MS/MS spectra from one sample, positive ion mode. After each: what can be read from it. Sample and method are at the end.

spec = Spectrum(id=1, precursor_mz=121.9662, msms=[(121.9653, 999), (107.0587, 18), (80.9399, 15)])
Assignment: Reads as inorganic or metal-containing ion. A better scan would help confirm this. Retention time: 619 s.

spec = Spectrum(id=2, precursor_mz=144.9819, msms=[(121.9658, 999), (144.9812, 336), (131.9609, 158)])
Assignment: Reads as inorganic or metal-containing ion. Retention time: 599 s.

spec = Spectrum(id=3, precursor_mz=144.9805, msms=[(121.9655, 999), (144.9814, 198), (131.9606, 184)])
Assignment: Best ion formula, uncertain: C2H7ClO3P+. A better scan would help confirm this. Some main peaks are unassigned, so the spectrum may be mixed. Retention time: 601 s.

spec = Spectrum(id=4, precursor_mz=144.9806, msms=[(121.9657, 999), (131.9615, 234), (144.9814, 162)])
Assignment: Reads as inorganic or metal-containing ion. Retention time: 608 s.

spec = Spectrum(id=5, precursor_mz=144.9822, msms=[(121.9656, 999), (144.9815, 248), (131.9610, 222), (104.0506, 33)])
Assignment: Reads as inorganic or metal-containing ion. Retention time: 595 s.

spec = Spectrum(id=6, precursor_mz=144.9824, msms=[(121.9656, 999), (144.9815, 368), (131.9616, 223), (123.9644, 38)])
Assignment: Reads as inorganic or metal-containing ion. Retention time: 600 s.

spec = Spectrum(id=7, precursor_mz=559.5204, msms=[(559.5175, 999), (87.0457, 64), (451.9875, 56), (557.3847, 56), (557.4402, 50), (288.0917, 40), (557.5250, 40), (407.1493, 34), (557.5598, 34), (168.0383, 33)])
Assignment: Best ion formula, uncertain: C34H68N2NaO2+. This ion alone may not settle the call. Retention time: 630 s.

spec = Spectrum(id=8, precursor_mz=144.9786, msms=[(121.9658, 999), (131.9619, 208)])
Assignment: Reads as inorganic or metal-containing ion. Retention time: 617 s.

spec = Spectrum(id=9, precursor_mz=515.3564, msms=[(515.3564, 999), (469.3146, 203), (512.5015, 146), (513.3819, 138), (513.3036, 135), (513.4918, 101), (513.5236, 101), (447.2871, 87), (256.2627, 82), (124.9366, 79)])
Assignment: Neutral losses: C2H6O to 469.3146. No formula scored well. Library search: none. Retention time: 627 s.

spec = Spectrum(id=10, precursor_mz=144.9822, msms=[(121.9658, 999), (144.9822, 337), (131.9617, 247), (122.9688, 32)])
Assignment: Reads as inorganic or metal-containing ion. Retention time: 596 s.

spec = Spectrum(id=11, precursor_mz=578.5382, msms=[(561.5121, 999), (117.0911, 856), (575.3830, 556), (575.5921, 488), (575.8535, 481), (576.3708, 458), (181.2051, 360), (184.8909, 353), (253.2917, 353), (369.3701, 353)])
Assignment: Neutral losses: NH3 to 561.5121. Low-mass fragments fit 117.0911 C6H13O2+. No formula scored well. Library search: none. Retention time: 595 s.

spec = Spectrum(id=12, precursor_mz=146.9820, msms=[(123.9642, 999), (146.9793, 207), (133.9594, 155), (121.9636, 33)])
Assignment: Reads as inorganic or metal-containing ion. Retention time: 625 s.

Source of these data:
Organism: Homo sapiens
Mass spectrometer: maXis
Study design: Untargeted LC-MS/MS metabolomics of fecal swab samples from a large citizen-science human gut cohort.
Clinical group: unhealthy (not otherwise specified)
Material: feces
Extract: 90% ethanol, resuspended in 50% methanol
Dataset: AmericanGut3K dataset
Tags: Fecal
